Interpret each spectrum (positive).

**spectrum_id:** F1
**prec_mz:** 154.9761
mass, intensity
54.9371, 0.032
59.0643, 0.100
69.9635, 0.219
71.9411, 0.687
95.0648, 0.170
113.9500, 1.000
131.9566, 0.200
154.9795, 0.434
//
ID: Reads as inorganic or metal-containing ion. Estimated probability 0.80. Eluted at 9.8 min.

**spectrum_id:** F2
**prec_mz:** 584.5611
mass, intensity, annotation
195.0359, 0.227, 
196.0401, 0.116, 
283.2628, 1.000, C18H35O2+
311.2957, 0.875, C20H39O2+
371.0486, 0.052, 
371.0694, 0.047, 
371.2328, 0.065, 
372.0547, 0.149, 
389.0622, 0.051, 
390.0763, 0.048, 
463.9651, 0.035, 
507.3448, 0.040, 
567.5683, 0.087, 
584.5580, 0.701, C36H74NO4+ (precursor)
//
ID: Best ion formula, uncertain: C36H74NO4+. Estimated probability 0.70. Eluted at 9.2 min.

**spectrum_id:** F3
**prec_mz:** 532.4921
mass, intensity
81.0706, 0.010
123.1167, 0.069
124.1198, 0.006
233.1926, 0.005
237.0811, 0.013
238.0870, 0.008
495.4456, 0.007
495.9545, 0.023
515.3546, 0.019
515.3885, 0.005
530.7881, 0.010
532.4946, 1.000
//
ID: Low-mass fragments fit 123.1167 C9H15+, 81.0706 C6H9+. Formula: undetermined. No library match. Eluted at 9.4 min.

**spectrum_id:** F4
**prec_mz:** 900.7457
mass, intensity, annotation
311.2396, 0.019, 
385.2737, 0.037, C25H37O3+
555.4758, 0.259, C37H63O3+
557.4959, 0.018, 
601.5182, 0.021, C39H69O4+
741.6036, 0.032, C50H79NO3+•
755.6137, 0.018, 
770.5964, 0.023, 
800.5905, 0.021, 
818.6138, 0.046, 
854.6932, 0.018, 
865.6912, 0.061, 
883.7123, 0.164, C59H95O5+
900.7404, 1.000, C59H98NO5+ (precursor)
//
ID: Best ion formula, uncertain: C59H98NO5+. Eluted at 9.6 min.

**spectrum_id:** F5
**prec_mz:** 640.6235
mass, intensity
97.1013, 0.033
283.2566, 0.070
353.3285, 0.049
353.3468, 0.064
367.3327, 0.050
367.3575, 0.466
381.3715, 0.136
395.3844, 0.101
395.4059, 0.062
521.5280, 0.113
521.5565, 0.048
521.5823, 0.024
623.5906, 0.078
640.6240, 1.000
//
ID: Candidate ion formulas, none certain: C40H82NO4+, score 0.66. Under C40H82NO4+: fragment formulas: 521.5280 C35H69O2+, 381.3715 C25H49O2+, 367.3575 C24H47O2+, 97.1013 C7H13+. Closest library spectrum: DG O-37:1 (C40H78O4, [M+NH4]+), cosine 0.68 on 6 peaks; too weak to name it. Eluted at 9.9 min.

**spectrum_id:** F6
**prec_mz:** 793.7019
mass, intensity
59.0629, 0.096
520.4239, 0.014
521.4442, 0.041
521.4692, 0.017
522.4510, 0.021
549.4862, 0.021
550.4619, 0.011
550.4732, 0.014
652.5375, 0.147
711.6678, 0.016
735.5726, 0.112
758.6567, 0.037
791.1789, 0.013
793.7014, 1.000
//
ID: The ion is C48H93N2O6+. This ion alone may not settle the call. Eluted at 9.7 min.

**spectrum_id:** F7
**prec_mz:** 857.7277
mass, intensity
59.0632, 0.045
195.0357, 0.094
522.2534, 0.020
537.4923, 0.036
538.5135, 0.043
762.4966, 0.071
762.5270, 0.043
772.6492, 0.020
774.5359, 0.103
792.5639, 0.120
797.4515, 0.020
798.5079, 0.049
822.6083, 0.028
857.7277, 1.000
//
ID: Best ion formula, uncertain: C53H97N2O6+. This ion alone may not settle the call. Eluted at 9.8 min.

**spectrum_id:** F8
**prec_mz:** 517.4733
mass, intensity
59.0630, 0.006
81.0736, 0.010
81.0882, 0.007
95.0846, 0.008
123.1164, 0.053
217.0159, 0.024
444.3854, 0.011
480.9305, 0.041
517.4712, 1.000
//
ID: Low-mass fragments fit 123.1164 C9H15+, 95.0846 C7H11+. Formula: undetermined. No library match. Eluted at 9.0 min.

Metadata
Source: Mus musculus
This injection: genotype: db/m control; method: positive ion mode; material: Retina; health: control
Dataset: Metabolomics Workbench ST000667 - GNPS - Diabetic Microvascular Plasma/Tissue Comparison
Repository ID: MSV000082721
